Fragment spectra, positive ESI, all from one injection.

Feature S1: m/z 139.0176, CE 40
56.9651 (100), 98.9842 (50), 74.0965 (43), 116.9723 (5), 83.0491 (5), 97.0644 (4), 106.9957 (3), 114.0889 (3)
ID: Reads as inorganic or metal-containing ion. (p = 0.80). Retention 10.7 min.

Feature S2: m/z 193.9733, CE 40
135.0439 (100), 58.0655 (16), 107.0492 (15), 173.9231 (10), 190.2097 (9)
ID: Not annotated. Retention 10.9 min.

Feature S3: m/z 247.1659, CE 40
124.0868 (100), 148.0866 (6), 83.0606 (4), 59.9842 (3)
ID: Assigned ions: 148.0866 C8H10N3+, 124.0868 C6H10N3+. Best ion formula, uncertain: C12H19N6+. (p = 0.74). Retention 10.8 min.

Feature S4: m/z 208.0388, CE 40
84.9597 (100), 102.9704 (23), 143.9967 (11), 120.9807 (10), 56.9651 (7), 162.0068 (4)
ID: Reads as inorganic or metal-containing ion. (p = 0.80). Retention 11.1 min.

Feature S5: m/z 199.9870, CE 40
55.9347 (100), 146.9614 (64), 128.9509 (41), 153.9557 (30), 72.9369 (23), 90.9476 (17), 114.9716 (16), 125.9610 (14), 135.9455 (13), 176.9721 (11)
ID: Reads as inorganic or metal-containing ion. (p = 0.80). Retention 11.1 min.

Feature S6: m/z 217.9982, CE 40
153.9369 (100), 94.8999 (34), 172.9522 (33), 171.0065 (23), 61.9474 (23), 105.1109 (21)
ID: Reads as inorganic or metal-containing ion. (p = 0.65). Retention 11.1 min.

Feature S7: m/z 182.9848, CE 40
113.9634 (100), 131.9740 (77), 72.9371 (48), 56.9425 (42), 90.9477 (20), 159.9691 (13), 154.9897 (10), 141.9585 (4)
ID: Reads as inorganic or metal-containing ion. (p = 0.80). Retention 10.6 min.

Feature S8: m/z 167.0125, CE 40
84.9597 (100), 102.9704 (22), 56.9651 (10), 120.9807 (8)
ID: Reads as inorganic or metal-containing ion. (p = 0.80). Retention 11.0 min.

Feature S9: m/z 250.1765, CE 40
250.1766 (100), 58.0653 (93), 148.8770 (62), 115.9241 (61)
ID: Best ion formula, uncertain: C13H25NNaO2+. This ion alone may not settle the call. Retention 10.9 min.

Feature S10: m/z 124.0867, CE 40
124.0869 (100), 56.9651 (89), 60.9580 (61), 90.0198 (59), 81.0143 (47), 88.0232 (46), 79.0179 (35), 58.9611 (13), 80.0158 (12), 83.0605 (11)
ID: Best ion formula, uncertain: C6H10N3+. This ion alone may not settle the call. Much of the strong signal is not assigned to this ion. Retention 10.9 min.

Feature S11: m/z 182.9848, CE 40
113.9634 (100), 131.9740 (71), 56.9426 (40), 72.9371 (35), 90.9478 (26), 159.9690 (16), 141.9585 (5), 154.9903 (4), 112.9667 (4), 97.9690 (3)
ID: Reads as inorganic or metal-containing ion. (p = 0.80). Retention 10.8 min.

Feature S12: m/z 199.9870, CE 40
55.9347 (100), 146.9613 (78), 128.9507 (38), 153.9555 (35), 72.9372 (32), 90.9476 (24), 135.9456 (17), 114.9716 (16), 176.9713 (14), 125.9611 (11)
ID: Reads as inorganic or metal-containing ion. (p = 0.80). Retention 10.8 min.

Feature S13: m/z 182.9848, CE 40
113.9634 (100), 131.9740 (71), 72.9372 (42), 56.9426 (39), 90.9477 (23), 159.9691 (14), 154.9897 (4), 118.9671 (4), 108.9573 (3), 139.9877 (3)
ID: Reads as inorganic or metal-containing ion. (p = 0.80). Retention 11.0 min.

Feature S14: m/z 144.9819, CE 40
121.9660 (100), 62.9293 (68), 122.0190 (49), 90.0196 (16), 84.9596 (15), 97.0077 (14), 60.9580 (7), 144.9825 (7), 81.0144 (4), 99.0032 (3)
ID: Reads as inorganic or metal-containing ion. A better scan would help confirm this. (p = 0.78). Retention 10.6 min.

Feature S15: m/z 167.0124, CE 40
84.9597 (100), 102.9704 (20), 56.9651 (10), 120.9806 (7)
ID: Reads as inorganic or metal-containing ion. (p = 0.80). Retention 10.8 min.

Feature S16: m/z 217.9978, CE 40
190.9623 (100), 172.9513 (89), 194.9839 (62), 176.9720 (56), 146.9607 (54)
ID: Reads as inorganic or metal-containing ion. (p = 0.80). Retention 10.6 min.

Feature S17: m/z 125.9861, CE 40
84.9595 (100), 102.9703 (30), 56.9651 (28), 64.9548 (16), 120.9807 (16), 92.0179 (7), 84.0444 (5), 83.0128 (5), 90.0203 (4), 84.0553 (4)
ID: Reads as inorganic or metal-containing ion. (p = 0.80). Retention 10.7 min.

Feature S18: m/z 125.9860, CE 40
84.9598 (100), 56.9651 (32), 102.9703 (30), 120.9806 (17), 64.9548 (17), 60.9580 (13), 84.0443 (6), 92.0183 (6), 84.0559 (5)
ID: Reads as inorganic or metal-containing ion. (p = 0.80). Retention 11.1 min.

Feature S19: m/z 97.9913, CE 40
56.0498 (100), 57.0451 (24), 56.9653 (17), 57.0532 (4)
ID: No annotation. The spectrum may be mixed. Retention 10.7 min.

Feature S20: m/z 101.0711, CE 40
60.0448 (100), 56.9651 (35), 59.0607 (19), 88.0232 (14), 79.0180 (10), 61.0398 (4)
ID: Neutral losses: C2H2O to 59.0607. Assigned ions: 60.0448 C2H6NO+, 59.0607 C2H7N2+. Best ion formula, uncertain: C4H9N2O+. (p = 0.88). Retention 11.0 min.

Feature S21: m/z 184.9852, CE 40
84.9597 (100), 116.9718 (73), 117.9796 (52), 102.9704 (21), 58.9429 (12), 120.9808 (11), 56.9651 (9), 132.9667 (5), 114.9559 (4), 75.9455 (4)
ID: Reads as inorganic or metal-containing ion. (p = 0.80). Retention 10.9 min.

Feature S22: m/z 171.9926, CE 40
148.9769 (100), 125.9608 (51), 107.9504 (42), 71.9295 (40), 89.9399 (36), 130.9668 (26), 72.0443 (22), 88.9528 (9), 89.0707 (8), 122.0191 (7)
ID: Reads as inorganic or metal-containing ion. (p = 0.80). Retention 10.7 min.

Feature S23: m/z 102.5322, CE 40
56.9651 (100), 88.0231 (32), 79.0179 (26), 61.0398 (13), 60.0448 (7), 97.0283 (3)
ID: No annotation. The spectrum may be mixed. Retention 10.7 min.

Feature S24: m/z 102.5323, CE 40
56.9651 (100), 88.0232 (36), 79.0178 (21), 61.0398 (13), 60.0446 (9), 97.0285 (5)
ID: Unknown. The spectrum may be mixed. Retention 10.9 min.

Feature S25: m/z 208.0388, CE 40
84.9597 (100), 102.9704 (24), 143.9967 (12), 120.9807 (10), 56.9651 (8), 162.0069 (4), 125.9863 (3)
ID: Reads as inorganic or metal-containing ion. (p = 0.80). Retention 10.9 min.

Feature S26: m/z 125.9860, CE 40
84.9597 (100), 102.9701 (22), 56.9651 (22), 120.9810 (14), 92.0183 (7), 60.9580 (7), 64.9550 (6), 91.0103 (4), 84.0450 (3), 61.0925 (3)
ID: Reads as calcium adduct ion (CaC3H4NO2+). (p = 0.65). Retention 10.9 min.

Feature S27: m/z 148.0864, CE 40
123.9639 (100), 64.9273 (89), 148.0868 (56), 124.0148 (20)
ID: Reads as inorganic or metal-containing ion. A better scan would help confirm this. (p = 0.78). Retention 10.9 min.

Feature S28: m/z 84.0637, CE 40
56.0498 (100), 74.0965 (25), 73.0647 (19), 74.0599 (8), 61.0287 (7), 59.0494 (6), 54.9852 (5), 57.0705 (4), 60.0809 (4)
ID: No confident match or formula. The spectrum may be mixed. Retention 10.7 min.

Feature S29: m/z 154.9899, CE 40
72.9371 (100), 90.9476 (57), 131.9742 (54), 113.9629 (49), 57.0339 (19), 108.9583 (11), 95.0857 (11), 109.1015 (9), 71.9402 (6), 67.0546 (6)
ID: Reads as inorganic or metal-containing ion. (p = 0.80) The spectrum may be mixed. Retention 10.7 min.

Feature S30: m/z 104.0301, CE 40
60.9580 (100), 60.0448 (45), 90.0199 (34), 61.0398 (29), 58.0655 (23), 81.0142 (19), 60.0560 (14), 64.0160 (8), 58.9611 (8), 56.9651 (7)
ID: Unknown. Retention 10.8 min.

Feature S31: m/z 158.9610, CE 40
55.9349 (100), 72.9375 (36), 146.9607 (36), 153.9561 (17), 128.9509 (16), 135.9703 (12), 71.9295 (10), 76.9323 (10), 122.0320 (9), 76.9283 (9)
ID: Reads as inorganic or metal-containing ion. (p = 0.80). Retention 10.7 min.

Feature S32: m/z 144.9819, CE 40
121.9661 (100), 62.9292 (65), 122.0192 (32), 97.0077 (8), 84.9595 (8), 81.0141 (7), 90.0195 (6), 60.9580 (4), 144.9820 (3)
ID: Reads as inorganic or metal-containing ion. (p = 0.80). Retention 10.9 min.

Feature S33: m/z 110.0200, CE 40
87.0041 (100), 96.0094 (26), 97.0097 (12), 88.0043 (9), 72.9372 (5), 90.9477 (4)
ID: Reads as magnesium adduct ion (MgC2H4N3O+). (p = 0.92). Retention 11.0 min.

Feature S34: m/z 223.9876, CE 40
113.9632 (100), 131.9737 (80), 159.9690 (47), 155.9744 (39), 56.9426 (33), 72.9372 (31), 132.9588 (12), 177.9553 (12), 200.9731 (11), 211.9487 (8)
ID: Reads as inorganic or metal-containing ion. (p = 0.80). Retention 10.7 min.

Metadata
Organism: Canis lupus familiaris
Instrument: Thermo Q Exactive Orbitrap
Material: serum
Run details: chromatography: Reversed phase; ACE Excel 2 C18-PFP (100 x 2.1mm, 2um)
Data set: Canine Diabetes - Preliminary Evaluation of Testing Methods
